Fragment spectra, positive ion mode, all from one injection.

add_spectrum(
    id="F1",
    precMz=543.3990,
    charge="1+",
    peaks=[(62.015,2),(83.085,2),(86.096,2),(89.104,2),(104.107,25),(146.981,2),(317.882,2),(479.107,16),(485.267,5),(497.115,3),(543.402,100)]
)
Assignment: Fragments with one fitting formula: 104.107 C5H14NO+, 86.096 C5H12N+, 83.085 C6H11+. Possible markers: 104.107 (choline). Retention time: 9.5 min.

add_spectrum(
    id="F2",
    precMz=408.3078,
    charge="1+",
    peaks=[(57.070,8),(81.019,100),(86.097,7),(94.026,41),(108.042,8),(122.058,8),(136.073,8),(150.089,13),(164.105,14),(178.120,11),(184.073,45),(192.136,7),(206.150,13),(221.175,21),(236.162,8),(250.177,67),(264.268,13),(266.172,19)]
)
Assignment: Fragments with one fitting formula: 86.097 C5H12N+, 57.070 C4H9+. Retention time: 9.4 min.

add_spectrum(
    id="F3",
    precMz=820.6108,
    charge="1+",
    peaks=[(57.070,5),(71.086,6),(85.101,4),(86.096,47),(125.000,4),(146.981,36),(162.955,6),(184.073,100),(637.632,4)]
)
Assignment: Fragments with one fitting formula: 86.096 C5H12N+, 71.086 C5H11+. Retention time: 9.3 min.

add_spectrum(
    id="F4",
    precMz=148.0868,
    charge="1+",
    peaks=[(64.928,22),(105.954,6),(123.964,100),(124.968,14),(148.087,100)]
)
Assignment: Best ion formula, uncertain: C8H10N3+. A better scan would help confirm this. Much of the strong signal is not assigned to this ion. Retention time: 9.4 min.

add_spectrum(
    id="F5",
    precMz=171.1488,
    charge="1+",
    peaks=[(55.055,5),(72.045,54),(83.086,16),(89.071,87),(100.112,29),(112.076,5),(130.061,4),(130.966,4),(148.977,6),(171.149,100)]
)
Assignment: Ion C9H19N2O+, likely [M+H]+ of C9H18N2O; structure open. Confidence 0.89. Retention time: 9.5 min.
Possible structures for C9H18N2O [M+H]+ (probability): 3-Cyclohexyl-1,1-dimethylurea, CN(C)C(=O)NC1CCCCC1, p=0.28 | not listed, p=0.72
Peaks: 171.149 C9H19N2O+ (precursor) | 112.076 C6H10NO+ loss of C3H9N | 100.112 C6H14N+ loss of C3H5NO | 89.071 C3H9N2O+ loss of C6H10 | 83.086 C6H11+ loss of C3H8N2O | 72.045 C3H6NO+ loss of C6H13N | 55.055 C4H7+

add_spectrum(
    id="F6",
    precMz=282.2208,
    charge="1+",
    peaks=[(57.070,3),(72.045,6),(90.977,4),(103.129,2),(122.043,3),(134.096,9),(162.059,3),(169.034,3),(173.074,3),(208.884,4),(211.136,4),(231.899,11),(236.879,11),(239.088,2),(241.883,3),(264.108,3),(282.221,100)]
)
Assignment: Best ion formula, uncertain: C20H28N+. A better scan would help confirm this. Retention time: 9.4 min.

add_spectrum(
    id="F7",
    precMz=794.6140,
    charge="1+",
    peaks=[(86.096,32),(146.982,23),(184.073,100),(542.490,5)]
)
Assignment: Best ion formula, uncertain: C43H86N3NaO6P+. Another ion of the same compound would help confirm this. Confidence 0.67. Retention time: 9.5 min.
Peaks: 146.982 C2H5NaO4P+ | 86.096 C5H12N+

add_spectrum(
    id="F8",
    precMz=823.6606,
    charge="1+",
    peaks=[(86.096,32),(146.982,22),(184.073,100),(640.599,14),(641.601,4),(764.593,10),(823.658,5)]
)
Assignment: Best ion formula, uncertain: C46H93N2NaO6P+. Confidence 0.58. Retention time: 9.5 min.
Peaks: 823.658 C46H93N2NaO6P+ (precursor) | 764.593 C43H84NNaO6P+ loss of C3H9N | 640.599 C41H79NNaO2+ | 146.982 C2H5NaO4P+ | 86.096 C5H12N+

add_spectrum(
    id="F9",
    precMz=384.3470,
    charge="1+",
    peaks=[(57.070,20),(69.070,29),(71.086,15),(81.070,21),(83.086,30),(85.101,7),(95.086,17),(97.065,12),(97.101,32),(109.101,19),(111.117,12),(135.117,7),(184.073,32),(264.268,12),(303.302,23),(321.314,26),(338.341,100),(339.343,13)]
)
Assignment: Neutral losses: CH2O2 to 338.341. Fragments with one fitting formula: 135.117 C10H15+, 111.117 C8H15+, 109.101 C8H13+, 97.101 C7H13+, 97.065 C6H9O+, 95.086 C7H11+, 85.101 C6H13+, 83.086 C6H11+, 81.070 C6H9+, 71.086 C5H11+, 69.070 C5H9+, 57.070 C4H9+. Retention time: 9.5 min.

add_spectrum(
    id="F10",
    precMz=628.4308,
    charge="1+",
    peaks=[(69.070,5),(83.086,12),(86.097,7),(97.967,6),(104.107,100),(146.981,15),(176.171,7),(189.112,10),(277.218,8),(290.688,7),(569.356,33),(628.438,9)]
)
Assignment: Likely the lipid LPC 24:1 (C32H64NO7P, [M+Na]+). Confidence 0.89. Retention time: 9.5 min.
Peaks: 628.438 C32H64NNaO7P+ (precursor) | 569.356 C29H55NaO7P+ loss of C3H9N | 189.112 C9H17O4+ | 146.981 C2H5NaO4P+ | 104.107 C5H14NO+ | 86.097 C5H12N+ | 83.086 C6H11+ | 69.070 C5H9+

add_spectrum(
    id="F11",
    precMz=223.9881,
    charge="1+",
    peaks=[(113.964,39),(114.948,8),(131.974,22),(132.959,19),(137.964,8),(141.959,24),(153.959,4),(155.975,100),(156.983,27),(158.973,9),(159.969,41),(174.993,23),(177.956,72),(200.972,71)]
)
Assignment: Likely inorganic or metal-containing ion. Confidence 0.80. Retention time: 9.4 min.

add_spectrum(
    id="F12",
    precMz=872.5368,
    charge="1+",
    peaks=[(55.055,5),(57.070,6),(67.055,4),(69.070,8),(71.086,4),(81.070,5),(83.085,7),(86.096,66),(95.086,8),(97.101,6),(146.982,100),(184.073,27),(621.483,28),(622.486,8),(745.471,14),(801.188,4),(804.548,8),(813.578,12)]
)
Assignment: Fragments with one fitting formula: 97.101 C7H13+, 95.086 C7H11+, 86.096 C5H12N+, 83.085 C6H11+, 81.070 C6H9+, 69.070 C5H9+, 57.070 C4H9+, 55.055 C4H7+. Retention time: 9.5 min.

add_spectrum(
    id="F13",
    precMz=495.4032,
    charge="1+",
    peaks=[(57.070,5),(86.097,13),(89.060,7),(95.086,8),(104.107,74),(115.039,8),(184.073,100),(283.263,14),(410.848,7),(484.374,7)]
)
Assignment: Fragments with one fitting formula: 115.039 C5H7O3+, 104.107 C5H14NO+, 95.086 C7H11+, 89.060 C4H9O2+, 86.097 C5H12N+, 57.070 C4H9+. Possible markers: 104.107 (choline). Retention time: 9.3 min.

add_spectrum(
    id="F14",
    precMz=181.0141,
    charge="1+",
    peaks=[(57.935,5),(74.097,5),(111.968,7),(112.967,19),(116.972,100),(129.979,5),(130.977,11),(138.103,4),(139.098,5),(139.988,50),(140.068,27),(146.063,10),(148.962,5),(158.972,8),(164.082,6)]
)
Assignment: Likely inorganic or metal-containing ion. Confidence 0.80. Retention time: 9.6 min.

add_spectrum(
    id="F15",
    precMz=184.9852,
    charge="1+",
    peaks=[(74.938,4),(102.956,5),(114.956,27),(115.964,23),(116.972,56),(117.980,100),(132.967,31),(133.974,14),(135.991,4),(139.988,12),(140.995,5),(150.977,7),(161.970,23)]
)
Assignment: Likely inorganic or metal-containing ion. Confidence 0.80. Retention time: 9.6 min.

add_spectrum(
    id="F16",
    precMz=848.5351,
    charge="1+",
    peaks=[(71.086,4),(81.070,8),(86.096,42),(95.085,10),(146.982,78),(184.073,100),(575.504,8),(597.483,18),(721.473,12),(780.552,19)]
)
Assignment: Fragments with one fitting formula: 95.085 C7H11+, 86.096 C5H12N+, 81.070 C6H9+. Retention time: 9.5 min.

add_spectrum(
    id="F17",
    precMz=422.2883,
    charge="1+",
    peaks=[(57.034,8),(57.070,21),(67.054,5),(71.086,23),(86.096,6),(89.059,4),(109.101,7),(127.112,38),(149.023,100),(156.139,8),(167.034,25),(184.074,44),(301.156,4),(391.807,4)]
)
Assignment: Ranked ion formulas (unconfirmed): C24H40NO5+ (score 0.54, explains 82%). Under C24H40NO5+: peaks explained: 167.034 C8H7O4+, 156.139 C9H18NO+, 149.023 C8H5O3+, 127.112 C8H15O+, 109.101 C8H13+, 86.096 C5H12N+, 71.086 C5H11+, 67.054 C5H7+, 57.070 C4H9+, 57.034 C3H5O+. Retention time: 9.4 min.

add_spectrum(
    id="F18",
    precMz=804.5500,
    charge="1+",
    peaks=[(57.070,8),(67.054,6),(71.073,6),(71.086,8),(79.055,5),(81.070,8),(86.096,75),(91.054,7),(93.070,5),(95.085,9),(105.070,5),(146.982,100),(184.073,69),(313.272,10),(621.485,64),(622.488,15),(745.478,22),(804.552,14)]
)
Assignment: Ion C44H80NNaO8P+, likely [M+Na]+ of C44H80NO8P; structure open. Likely class: Glycerophospholipids. Confidence 0.75. Retention time: 9.4 min.
Peaks: 804.552 C44H80NNaO8P+ (precursor) | 745.478 C41H71NaO8P+ loss of C3H9N | 313.272 C19H37O3+ | 146.982 C2H5NaO4P+ | 105.070 C8H9+ | 95.085 C7H11+ | 93.070 C7H9+ | 91.054 C7H7+ | 86.096 C5H12N+ | 81.070 C6H9+ | 79.055 C6H7+ | 71.086 C5H11+ | 67.054 C5H7+ | 57.070 C4H9+

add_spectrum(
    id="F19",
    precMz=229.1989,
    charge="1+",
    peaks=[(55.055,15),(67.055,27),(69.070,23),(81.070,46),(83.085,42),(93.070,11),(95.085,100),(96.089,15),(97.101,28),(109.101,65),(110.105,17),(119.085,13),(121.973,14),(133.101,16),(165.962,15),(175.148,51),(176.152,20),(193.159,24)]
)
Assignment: Composition C13H26NO2+; not identified further. The selected precursor is its M+1 isotope peak. Confidence 0.98. Retention time: 9.4 min.

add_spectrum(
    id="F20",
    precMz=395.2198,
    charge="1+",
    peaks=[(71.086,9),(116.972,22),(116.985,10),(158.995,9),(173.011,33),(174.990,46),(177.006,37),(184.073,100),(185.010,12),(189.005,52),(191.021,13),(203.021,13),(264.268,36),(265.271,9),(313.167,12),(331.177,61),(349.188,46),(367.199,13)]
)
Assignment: Fragments with one fitting formula: 71.086 C5H11+. Retention time: 9.5 min.

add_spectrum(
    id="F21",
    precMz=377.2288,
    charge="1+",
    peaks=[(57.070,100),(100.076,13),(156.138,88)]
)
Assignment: Fragments with one fitting formula: 156.138 C9H18NO+, 100.076 C5H10NO+, 57.070 C4H9+. Ranked ion formulas (unconfirmed): C17H33N2O7+ (score 0.12, explains 71%). Retention time: 9.4 min.

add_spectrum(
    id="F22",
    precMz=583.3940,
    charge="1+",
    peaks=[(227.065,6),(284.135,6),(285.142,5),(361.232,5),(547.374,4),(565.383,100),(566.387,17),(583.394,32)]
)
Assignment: Neutral losses: H2O to 565.383. Retention time: 9.5 min.

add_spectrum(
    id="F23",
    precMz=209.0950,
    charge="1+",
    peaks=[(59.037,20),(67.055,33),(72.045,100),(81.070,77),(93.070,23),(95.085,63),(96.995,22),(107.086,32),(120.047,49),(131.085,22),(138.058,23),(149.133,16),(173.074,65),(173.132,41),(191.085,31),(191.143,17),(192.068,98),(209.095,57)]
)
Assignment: Best ion formula, uncertain: C15H13O+. This spectrum alone may not be enough to confirm it. Retention time: 9.4 min.

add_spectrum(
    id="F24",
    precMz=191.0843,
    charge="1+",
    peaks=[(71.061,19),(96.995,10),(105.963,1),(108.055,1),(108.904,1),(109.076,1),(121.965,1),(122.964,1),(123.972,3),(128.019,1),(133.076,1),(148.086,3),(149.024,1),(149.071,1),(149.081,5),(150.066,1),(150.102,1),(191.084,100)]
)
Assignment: Fragments with one fitting formula: 71.061 C3H7N2+. Retention time: 9.3 min.

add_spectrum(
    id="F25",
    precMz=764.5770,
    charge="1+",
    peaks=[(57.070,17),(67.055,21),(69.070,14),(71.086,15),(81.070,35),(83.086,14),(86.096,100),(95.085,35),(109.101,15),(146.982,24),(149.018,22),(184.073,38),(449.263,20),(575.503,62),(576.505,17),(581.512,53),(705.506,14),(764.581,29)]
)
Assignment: Neutral losses: C3H9N to 705.506. Fragments with one fitting formula: 109.101 C8H13+, 95.085 C7H11+, 86.096 C5H12N+, 83.086 C6H11+, 81.070 C6H9+, 71.086 C5H11+, 69.070 C5H9+, 67.055 C5H7+, 57.070 C4H9+. Retention time: 9.5 min.

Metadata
Organism: Homo sapiens
MS platform: Q Exactive
Dose: dilution factor 1
Material: serum (NIST SRM 1950)
Method: Luna 1.6 um C18 PS
Extract: 80% ethanol
Title: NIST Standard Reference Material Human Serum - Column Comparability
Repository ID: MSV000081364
